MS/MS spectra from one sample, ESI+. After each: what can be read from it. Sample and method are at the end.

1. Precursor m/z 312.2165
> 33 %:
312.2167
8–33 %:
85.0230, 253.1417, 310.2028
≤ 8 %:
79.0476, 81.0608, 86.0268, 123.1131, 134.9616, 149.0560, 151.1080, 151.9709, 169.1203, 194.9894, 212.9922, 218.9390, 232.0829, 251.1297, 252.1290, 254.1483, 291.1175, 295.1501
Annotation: Neutral losses: C3H9N to 253.1417. Ion formula probably C17H30NO4+. Retention time: 3.0 min.

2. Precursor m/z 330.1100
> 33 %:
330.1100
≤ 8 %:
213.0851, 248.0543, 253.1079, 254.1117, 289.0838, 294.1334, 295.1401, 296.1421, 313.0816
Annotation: Neutral losses: HCl to 294.1334. Ion formula probably C16H17ClN5O+. Retention time: 3.1 min.

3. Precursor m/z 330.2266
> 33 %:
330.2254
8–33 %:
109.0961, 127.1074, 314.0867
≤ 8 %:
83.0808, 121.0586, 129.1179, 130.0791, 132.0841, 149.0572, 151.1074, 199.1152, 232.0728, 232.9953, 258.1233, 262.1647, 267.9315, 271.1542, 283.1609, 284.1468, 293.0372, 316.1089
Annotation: Neutral losses: C3H9N to 271.1542, C5H8 to 262.1647. Ion formula C17H32NO5+; adduct and structure open. This scan alone may not settle the call. Retention time: 3.0 min.

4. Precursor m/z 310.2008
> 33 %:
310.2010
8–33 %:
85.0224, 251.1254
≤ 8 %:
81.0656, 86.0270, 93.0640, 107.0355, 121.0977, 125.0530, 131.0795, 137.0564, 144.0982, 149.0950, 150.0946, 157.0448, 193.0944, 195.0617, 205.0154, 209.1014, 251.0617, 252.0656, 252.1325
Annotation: Neutral losses: C3H9N to 251.1254. Ion formula C17H28NO4+; adduct and structure open. Retention time: 3.1 min.

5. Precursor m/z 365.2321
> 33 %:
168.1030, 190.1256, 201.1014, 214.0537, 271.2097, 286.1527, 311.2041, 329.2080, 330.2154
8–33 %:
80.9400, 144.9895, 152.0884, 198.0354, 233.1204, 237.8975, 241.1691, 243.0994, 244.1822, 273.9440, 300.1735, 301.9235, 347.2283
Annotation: Neutral losses: 2 H2O to 329.2080. Ion formula probably C21H33O5+. Retention time: 3.0 min.

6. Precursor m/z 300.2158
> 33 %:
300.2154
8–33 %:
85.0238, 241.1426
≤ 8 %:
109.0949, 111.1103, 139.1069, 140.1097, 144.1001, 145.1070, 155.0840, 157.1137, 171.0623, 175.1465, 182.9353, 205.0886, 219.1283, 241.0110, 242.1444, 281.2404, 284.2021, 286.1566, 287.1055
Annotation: Neutral losses: C3H9N to 241.1426. Ion formula C16H30NO4+; adduct and structure open. Retention time: 3.1 min.

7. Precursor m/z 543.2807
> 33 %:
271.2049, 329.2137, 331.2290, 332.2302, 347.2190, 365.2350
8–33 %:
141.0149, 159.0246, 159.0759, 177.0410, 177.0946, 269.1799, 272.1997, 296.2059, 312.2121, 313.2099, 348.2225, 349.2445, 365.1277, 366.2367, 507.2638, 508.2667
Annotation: Ion formula probably C27H43O11+. This scan alone may not settle the call. Retention time: 3.0 min.

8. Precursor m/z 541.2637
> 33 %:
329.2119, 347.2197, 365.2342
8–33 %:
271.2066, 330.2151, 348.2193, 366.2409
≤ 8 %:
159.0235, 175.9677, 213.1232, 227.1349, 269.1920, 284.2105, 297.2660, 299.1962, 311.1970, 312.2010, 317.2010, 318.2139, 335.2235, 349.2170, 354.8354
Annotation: Neutral losses: C6H8O6 to 365.2342. Likely formula C27H40O11 ([M+H]+, ion C27H41O11+). This scan alone may not settle the call. Retention time: 3.1 min.
Structure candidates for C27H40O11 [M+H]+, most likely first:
  25% CC12CCC(OC3OC(C(=O)O)C(O)C(O)C3O)CC1CCC1C2C(=O)CC2(C)C1CCC2(O)C(=O)CO
  75% other

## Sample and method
Organism or sample type: Homo sapiens
Mass spectrometer: maXis
Sample: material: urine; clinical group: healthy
Data set: DrugMetabolism
Accession: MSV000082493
